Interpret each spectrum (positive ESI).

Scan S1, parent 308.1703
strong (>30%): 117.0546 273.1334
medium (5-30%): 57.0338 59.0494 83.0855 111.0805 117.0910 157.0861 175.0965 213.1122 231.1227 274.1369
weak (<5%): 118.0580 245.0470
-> Tentative composition C13H26NO7+. Elutes at 4.0 min.
Peak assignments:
- 57.0338: C3H5O+
- 59.0494: C3H7O+
- 83.0855: C6H11+
- 111.0805: C7H11O+
- 117.0546: C5H9O3+
- 117.0910: C6H13O2+
- 157.0861: C8H13O3+
- 175.0965: C8H15O4+
- 213.1122: C11H17O4+ (C2H9NO3 lost)
- 231.1227: C11H19O5+ (C2H7NO2 lost)
- 273.1334: C13H21O6+ (H2O + NH3 lost)

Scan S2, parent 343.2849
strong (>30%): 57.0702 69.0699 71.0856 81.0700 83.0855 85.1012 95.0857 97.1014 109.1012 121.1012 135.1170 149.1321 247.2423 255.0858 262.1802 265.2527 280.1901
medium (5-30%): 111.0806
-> [M+H]+ of C20H38O4; a weak lead is 9-acetyloxyoctadecanoic acid, CCCCCCCCCC(CCCCCCCC(=O)O)OC(C)=O or something close to it. Class: Fatty Acyls. (p = 0.51). Elutes at 3.8 min.
Peak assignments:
- 57.0702: C4H9+
- 69.0699: C5H9+
- 71.0856: C5H11+
- 81.0700: C6H9+
- 83.0855: C6H11+
- 85.1012: C6H13+
- 95.0857: C7H11+
- 97.1014: C7H13+
- 109.1012: C8H13+
- 111.0806: C7H11O+
- 121.1012: C9H13+
- 135.1170: C10H15+
- 149.1321: C11H17+
- 247.2423: C18H31+ (C2H8O4 lost)
- 265.2527: C18H33O+ (C2H6O3 lost)
Possible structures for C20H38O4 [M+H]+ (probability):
- 9-acetyloxyoctadecanoic acid, CCCCCCCCCC(CCCCCCCC(=O)O)OC(C)=O (0.04)
- 12-acetyloxyoctadecanoic acid, CCCCCCC(CCCCCCCCCCC(=O)O)OC(C)=O (0.04)
- 8-acetyloxyoctadecanoic acid, CCCCCCCCCCC(CCCCCCC(=O)O)OC(C)=O (0.04)
- 10-acetyloxyoctadecanoic acid, CCCCCCCCC(CCCCCCCCC(=O)O)OC(C)=O (0.03)
- something else (0.85)

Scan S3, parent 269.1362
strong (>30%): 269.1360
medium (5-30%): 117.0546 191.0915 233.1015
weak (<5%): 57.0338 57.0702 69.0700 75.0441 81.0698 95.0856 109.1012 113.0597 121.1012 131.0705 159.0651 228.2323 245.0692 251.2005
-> Tentative composition C12H22NaO5+. Another ion of the same compound would help confirm this. (p = 0.50). Elutes at 3.9 min.
Peak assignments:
- 57.0338: C3H5O+
- 57.0702: C4H9+
- 69.0700: C5H9+
- 75.0441: C3H7O2+
- 81.0698: C6H9+
- 95.0856: C7H11+
- 109.1012: C8H13+
- 113.0597: C6H9O2+
- 117.0546: C5H9O3+
- 121.1012: C9H13+
- 131.0705: C6H11O3+
- 159.0651: C7H11O4+
- 191.0915: C8H15O5+ (C4H7Na lost)
- 269.1360: C12H22NaO5+ precursor

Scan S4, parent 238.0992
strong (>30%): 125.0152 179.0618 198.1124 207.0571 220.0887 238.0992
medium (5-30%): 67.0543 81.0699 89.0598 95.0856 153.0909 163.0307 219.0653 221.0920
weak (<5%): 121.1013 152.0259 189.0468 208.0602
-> [M+H]+ of C13H16ClNO, probably Ketamine, CNC1(c2ccccc2Cl)CCCCC1=O. Class: Benzene and substituted derivatives. (p = 0.83). Elutes at 3.9 min.
Peak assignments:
- 67.0543: C5H7+
- 81.0699: C6H9+
- 95.0856: C7H11+
- 121.1013: C9H13+
- 125.0152: C7H6Cl+ chlorobenzyl
- 152.0259: C8H7ClN+ (C5H10O lost)
- 163.0307: C10H8Cl+ (C3H9NO lost)
- 179.0618: C11H12Cl+ (C2H5NO lost)
- 189.0468: C12H10Cl+ (CH7NO lost)
- 207.0571: C12H12ClO+ (CH5N lost)
- 220.0887: C13H15ClN+ (H2O lost)
- 238.0992: C13H17ClNO+ precursor
Possible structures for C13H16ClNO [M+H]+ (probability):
- Ketamine, CNC1(c2ccccc2Cl)CCCCC1=O (0.83)
- 1-(2-Chloro-N-methylbenzimidoyl)cyclopentanol, CN=C(c1ccccc1Cl)C1(O)CCCC1 (0.05)
- 1-(2-chlorophenyl)-2-methyliminocyclohexan-1-ol, CN=C1CCCCC1(O)c1ccccc1Cl (0.04)
- something else (0.08)

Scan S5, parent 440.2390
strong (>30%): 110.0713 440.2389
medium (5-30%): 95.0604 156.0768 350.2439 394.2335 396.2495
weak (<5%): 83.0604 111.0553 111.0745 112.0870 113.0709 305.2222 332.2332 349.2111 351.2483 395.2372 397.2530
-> Likely formula C21H33N3O7 ([M+H]+, ion C21H34N3O7+). (p = 0.80). Elutes at 3.7 min.
Peak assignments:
- 83.0604: C4H7N2+
- 95.0604: C5H7N2+
- 110.0713: C5H8N3+
- 111.0553: C5H7N2O+
- 112.0870: C5H10N3+
- 113.0709: C5H9N2O+
- 156.0768: C6H10N3O2+
- 305.2222: C18H29N2O2+
- 332.2332: C19H30N3O2+
- 349.2111: C19H29N2O4+ (C2H5NO3 lost)
- 350.2439: C19H32N3O3+ (C2H2O4 lost)
- 394.2335: C20H32N3O5+ (CH2O2 lost)
- 396.2495: C20H34N3O5+ (CO2 lost)
- 440.2389: C21H34N3O7+ precursor

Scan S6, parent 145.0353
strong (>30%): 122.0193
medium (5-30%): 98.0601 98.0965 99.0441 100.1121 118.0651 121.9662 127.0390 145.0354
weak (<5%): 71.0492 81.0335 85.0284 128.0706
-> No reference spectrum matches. No confident formula. Small ions: 99.0441 C5H7O2+. Elutes at 3.6 min.

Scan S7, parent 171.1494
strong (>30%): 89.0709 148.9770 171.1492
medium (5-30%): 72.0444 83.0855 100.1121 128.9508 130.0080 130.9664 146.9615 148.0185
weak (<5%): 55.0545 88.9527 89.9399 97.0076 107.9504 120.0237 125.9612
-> [M+H]+ of C9H18N2O; a weak lead is 3-Cyclohexyl-1,1-dimethylurea, CN(C)C(=O)NC1CCCCC1 or something close to it. (p = 0.56). Elutes at 3.9 min.
Peak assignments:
- 55.0545: C4H7+
- 72.0444: C3H6NO+ (C6H13N lost)
- 83.0855: C6H11+ (C3H8N2O lost)
- 89.0709: C3H9N2O+ (C6H10 lost)
- 100.1121: C6H14N+ (C3H5NO lost)
- 171.1492: C9H19N2O+ precursor
Possible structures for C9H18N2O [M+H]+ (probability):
- 3-Cyclohexyl-1,1-dimethylurea, CN(C)C(=O)NC1CCCCC1 (0.31)
- something else (0.69)

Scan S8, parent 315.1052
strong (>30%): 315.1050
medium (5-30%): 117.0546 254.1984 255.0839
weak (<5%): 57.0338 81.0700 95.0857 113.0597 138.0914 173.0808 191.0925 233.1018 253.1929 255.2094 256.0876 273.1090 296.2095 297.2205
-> Likely formula C12H20O8 ([M+Na]+, ion C12H20NaO8+). Another ion of the same compound would help confirm this. (p = 0.87). Elutes at 3.9 min.
Peak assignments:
- 57.0338: C3H5O+
- 81.0700: C6H9+
- 117.0546: C5H9O3+
- 173.0808: C8H13O4+
- 233.1018: C10H17O6+ (C2H3NaO2 lost)
- 255.0839: C10H16NaO6+ (C2H4O2 lost)
- 315.1050: C12H20NaO8+ precursor

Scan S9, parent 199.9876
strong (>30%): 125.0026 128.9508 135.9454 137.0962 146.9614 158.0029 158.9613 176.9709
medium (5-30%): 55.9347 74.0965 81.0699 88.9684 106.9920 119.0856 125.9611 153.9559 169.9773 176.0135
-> Probably not a sample metabolite as such: iron adduct ion, FeC5H8N2O3+. (p = 0.95). Elutes at 3.6 min.

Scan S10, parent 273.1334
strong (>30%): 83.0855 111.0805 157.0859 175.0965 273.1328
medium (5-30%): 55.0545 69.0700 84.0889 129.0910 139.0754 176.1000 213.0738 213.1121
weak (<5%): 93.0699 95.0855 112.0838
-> Tentative composition C13H21O6+. (p = 0.59). Elutes at 4.0 min.
Peak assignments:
- 55.0545: C4H7+
- 69.0700: C5H9+
- 83.0855: C6H11+
- 95.0855: C7H11+
- 111.0805: C7H11O+
- 129.0910: C7H13O2+
- 139.0754: C8H11O2+
- 157.0859: C8H13O3+
- 175.0965: C8H15O4+ (C5H6O2 lost)
- 213.1121: C11H17O4+ (C2H4O2 lost)
- 273.1328: C13H21O6+ precursor

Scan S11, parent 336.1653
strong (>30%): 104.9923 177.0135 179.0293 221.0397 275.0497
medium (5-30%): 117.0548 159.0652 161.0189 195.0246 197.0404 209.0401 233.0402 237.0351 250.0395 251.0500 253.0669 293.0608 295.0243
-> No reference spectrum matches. No confident formula. Small ions: 159.0652 C7H11O4+, 117.0548 C5H9O3+. Elutes at 3.8 min.

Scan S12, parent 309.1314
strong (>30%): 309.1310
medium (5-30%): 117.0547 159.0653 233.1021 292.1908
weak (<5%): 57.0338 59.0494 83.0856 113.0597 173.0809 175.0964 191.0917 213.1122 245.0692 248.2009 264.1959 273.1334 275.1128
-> Tentatively C=C(C)C(=O)OCCOCCOCCOC(=O)C(=C)C (C14H22O6, [M+Na]+). Another ion of the same compound would help confirm this. (p = 0.62). Elutes at 3.9 min.
Peak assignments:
- 57.0338: C3H5O+
- 59.0494: C3H7O+
- 83.0856: C6H11+
- 113.0597: C6H9O2+
- 117.0547: C5H9O3+
- 159.0653: C7H11O4+
- 173.0809: C8H13O4+
- 175.0964: C8H15O4+
- 191.0917: C8H15O5+
- 213.1122: C11H17O4+ (C3H5NaO2 lost)
- 233.1021: C10H17O6+ (C4H5Na lost)
- 273.1334: C13H21O6+ (CHNa lost)
- 309.1310: C14H22NaO6+ precursor

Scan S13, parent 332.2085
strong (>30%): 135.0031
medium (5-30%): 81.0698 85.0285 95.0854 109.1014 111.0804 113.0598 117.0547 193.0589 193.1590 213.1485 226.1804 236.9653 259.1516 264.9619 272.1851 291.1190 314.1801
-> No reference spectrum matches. No confident formula. Small ions: 117.0547 C5H9O3+, 113.0598 C6H9O2+, 111.0804 C7H11O+, 109.1014 C8H13+, 95.0854 C7H11+, 85.0285 C4H5O2+, 81.0698 C6H9+. Elutes at 3.7 min.

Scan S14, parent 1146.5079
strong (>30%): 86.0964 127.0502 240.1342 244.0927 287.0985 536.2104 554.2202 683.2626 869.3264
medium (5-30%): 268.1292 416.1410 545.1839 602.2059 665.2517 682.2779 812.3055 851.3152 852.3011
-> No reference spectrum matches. No confident formula. Small ions: 127.0502 C5H7N2O2+, 86.0964 C5H12N+. Elutes at 3.8 min.

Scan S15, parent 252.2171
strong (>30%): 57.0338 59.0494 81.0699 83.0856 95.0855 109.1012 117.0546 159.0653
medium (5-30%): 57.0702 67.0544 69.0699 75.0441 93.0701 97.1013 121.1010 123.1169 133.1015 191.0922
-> Tentative composition C12H30NO4+. This spectrum alone may not be enough to confirm it. (p = 0.56). Elutes at 3.9 min.
Peak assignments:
- 57.0338: C3H5O+
- 57.0702: C4H9+
- 59.0494: C3H7O+
- 67.0544: C5H7+
- 69.0699: C5H9+
- 75.0441: C3H7O2+
- 81.0699: C6H9+
- 83.0856: C6H11+
- 93.0701: C7H9+
- 95.0855: C7H11+
- 97.1013: C7H13+
- 109.1012: C8H13+
- 117.0546: C5H9O3+
- 121.1010: C9H13+
- 123.1169: C9H15+
- 133.1015: C10H13+

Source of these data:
Species: Baboon
Instrument: Q Exactive
Study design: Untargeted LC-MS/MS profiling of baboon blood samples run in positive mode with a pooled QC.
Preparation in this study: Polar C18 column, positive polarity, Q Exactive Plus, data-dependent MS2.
Material: blood
Method: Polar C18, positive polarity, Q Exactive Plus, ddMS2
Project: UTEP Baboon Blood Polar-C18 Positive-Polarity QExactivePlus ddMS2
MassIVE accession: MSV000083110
